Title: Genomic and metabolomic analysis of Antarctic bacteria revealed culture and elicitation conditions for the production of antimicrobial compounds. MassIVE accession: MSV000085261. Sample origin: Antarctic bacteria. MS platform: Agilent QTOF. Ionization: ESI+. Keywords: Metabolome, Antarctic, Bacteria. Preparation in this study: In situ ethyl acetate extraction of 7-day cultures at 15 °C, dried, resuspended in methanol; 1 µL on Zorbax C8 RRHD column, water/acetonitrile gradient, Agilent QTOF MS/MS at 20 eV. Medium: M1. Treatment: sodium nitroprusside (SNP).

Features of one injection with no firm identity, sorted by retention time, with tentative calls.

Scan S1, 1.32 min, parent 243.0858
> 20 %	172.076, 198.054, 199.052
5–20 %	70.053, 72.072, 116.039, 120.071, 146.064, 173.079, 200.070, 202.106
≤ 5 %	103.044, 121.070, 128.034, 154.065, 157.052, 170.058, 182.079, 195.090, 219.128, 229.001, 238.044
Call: Ion formula probably C12H11N4O2+. A better scan would help confirm this.

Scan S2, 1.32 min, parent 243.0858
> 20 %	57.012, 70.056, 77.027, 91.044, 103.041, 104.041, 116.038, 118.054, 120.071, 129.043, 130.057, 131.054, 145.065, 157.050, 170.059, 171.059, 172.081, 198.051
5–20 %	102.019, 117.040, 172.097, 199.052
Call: Tentatively lumichrome, Cc1cc2nc3[nH]c(=O)[nH]c(=O)c3nc2cc1C (C12H10N4O2, [M+H]+). A better scan would help confirm this.
Peak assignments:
129.043: C8H5N2+
145.065: C10H9O+ (loss of C2H2N4O)
157.050: C8H5N4+ (loss of C4H6O2)
170.059: C11H8NO+ (loss of CH3N3O)
Possible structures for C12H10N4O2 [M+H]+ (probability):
lumichrome, Cc1cc2nc3[nH]c(=O)[nH]c(=O)c3nc2cc1C: 0.54
none of these: 0.46

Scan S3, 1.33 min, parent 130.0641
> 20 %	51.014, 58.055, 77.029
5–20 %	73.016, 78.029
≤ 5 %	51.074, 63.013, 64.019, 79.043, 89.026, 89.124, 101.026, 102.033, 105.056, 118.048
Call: Composition C9H8N+; not identified further. A better scan would help confirm this. Some main peaks are unassigned, so the spectrum may be mixed.

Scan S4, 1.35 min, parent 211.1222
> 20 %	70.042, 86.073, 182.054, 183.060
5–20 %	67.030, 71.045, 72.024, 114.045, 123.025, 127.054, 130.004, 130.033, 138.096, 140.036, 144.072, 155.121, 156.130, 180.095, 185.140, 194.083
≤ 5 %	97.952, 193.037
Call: Composition C14H15N2+; not identified further. A better scan would help confirm this.

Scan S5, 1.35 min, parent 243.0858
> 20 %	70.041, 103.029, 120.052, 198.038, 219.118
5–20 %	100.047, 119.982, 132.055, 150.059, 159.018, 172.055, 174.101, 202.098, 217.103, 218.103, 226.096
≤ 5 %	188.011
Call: Ion formula probably C12H11N4O2+. A better scan would help confirm this.

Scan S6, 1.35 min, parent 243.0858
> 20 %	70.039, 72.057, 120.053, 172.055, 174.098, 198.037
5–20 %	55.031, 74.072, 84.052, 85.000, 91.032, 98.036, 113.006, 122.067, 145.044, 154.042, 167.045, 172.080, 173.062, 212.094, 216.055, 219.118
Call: Composition C12H11N4O2+; not identified further. A better scan would help confirm this. Some main peaks are unassigned, so the spectrum may be mixed.

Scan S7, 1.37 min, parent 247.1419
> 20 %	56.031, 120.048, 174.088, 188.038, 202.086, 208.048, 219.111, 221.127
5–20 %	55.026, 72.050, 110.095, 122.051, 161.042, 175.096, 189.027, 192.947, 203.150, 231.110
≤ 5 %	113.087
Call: Ion formula probably C14H19N2O2+. A better scan would help confirm this.

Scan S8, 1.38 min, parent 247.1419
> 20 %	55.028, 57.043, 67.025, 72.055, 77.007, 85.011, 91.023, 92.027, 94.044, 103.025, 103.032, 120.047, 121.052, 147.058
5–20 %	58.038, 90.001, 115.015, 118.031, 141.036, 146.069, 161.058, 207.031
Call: Ion formula probably C14H19N2O2+. A better scan would help confirm this. Some main peaks are unassigned, so the spectrum may be mixed.

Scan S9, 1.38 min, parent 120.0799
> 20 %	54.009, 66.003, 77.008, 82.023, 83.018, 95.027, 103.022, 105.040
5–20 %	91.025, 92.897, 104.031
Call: Ion formula probably C8H10N+. A better scan would help confirm this.

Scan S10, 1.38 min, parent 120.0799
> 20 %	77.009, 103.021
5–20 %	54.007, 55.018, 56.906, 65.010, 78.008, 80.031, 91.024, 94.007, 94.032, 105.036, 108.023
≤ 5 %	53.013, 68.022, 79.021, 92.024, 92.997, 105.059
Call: Ion formula probably C8H10N+. A better scan would help confirm this. Some main peaks are unassigned, so the spectrum may be mixed.

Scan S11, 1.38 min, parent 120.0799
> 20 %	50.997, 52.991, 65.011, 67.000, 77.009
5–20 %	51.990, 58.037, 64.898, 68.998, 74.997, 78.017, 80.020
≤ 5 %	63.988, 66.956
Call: Ion formula probably C8H10N+. A better scan would help confirm this. Some main peaks are unassigned, so the spectrum may be mixed.

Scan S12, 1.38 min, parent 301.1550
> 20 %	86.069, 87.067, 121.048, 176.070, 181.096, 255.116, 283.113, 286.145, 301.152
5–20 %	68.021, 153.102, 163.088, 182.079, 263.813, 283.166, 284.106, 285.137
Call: Ion formula probably C17H21N2O3+. A better scan would help confirm this.

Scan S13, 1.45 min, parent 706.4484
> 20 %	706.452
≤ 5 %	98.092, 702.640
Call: Ion formula probably C39H64NO10+. A better scan would help confirm this.

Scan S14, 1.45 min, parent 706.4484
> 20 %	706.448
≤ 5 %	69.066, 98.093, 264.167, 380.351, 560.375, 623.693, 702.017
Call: Ion formula probably C39H64NO10+. A better scan would help confirm this.

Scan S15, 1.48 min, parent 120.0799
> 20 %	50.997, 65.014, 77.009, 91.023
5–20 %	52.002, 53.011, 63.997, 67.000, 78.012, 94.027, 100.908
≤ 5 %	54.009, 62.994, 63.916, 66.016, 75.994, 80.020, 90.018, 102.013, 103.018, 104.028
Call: Ion formula probably C8H10N+. A better scan would help confirm this. Some main peaks are unassigned, so the spectrum may be mixed.

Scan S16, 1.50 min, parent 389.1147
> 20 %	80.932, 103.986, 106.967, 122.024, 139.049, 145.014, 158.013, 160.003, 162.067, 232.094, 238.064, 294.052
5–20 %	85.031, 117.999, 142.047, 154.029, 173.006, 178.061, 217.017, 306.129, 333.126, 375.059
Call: Ranked ion formulas (unconfirmed): C19H21N2O5S+ (87% of fragment height). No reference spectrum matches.

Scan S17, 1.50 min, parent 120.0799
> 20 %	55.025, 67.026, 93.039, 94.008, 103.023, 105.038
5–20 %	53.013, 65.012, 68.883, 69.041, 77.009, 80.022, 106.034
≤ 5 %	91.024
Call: Ion formula probably C8H10N+. A better scan would help confirm this.

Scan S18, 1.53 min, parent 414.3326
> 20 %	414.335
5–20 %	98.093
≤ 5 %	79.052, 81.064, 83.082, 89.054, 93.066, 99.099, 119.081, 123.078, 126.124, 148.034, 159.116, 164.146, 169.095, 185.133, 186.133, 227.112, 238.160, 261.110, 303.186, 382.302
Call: Ion formula probably C27H44NO2+. A better scan would help confirm this.

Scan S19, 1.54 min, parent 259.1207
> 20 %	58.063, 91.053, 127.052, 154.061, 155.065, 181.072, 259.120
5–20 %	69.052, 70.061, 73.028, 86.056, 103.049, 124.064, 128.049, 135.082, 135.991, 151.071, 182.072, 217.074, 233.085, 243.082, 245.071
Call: Ion formula probably C18H15N2+. A better scan would help confirm this. Some main peaks are unassigned, so the spectrum may be mixed.

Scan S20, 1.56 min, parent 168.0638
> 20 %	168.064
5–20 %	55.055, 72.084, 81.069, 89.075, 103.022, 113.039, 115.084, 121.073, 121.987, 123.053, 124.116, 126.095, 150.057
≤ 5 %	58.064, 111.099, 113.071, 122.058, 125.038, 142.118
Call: Composition C8H10NO3+; not identified further. A better scan would help confirm this.

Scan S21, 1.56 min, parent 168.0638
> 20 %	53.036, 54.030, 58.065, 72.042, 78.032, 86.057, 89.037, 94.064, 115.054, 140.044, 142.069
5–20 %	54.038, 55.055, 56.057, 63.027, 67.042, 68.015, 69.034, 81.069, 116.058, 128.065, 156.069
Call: Composition C8H10NO3+; not identified further. A better scan would help confirm this. Some main peaks are unassigned, so the spectrum may be mixed.

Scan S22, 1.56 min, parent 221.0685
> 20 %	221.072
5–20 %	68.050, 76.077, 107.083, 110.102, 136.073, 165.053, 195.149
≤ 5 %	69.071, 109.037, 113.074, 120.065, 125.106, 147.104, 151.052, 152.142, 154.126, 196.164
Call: Ion formula probably C14H9N2O+. A better scan would help confirm this.
